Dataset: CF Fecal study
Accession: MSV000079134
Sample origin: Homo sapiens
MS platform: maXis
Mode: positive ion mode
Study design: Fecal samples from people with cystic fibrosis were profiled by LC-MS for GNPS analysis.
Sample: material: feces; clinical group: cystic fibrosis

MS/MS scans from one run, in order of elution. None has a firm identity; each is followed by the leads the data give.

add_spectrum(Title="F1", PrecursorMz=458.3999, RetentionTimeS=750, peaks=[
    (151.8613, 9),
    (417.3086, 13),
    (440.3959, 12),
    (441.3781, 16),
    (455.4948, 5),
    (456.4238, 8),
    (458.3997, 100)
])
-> Tentative composition C30H52NO2+.

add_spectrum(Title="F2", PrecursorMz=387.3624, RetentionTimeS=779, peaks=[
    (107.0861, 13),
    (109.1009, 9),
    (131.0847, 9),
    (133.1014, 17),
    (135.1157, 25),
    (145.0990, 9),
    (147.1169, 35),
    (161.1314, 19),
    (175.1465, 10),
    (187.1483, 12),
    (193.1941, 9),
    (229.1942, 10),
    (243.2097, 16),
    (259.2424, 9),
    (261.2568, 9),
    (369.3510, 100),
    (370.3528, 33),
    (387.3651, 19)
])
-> Likely Cholesterol, CC(C)CCCC(C)C1CCC2C3CC=C4CC(O)CCC4(C)C3CCC12C or a close isomer (C27H46O, [M+H]+).
Peak formulas, by exact mass: 107.0861: C8H11+; 109.1009: C8H13+; 131.0847: C10H11+; 133.1014: C10H13+; 135.1157: C10H15+; 147.1169: C11H15+; 161.1314: C12H17+; 187.1483: C14H19+; 193.1941: C14H25+ (loss of C13H22O); 229.1942: C17H25+ (loss of C10H22O); 243.2097: C18H27+ (loss of C9H20O); 259.2424: C19H31+ (loss of C8H16O); 261.2568: C19H33+ (loss of C8H14O); 369.3510: C27H45+ (loss of H2O); 387.3651: C27H47O+ precursor
Candidates for C27H46O [M+H]+, with the chance of each: Cholesterol, CC(C)CCCC(C)C1CCC2C3CC=C4CC(O)CCC4(C)C3CCC12C, p=23%; CC(C)CCCC(C)C1CC2C3CC=C4CC(O)CCC4(C)C3CCC2(C)C1, p=7%; CC(C)CCCC(C)C1CCC2C3=CCC4CCCC(O)C4(C)C3CCC21C, p=5%; CC(C)CCCC(C)C1CCC2(C)C3=CCC4CC(O)CCC4(C)C3CCC12, p=4%; something else, p=61%

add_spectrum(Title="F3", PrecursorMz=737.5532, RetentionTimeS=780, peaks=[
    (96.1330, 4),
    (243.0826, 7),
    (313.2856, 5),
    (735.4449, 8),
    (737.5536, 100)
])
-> Tentative composition C44H75NNaO6+. The selected precursor is its M+1 isotope peak.

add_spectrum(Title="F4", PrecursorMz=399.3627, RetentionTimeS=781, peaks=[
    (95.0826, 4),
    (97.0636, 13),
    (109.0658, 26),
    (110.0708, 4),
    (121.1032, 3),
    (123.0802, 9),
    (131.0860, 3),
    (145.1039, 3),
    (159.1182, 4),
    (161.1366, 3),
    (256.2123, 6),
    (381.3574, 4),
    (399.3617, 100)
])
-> The ion is C28H47O+. This scan alone may not settle the call.
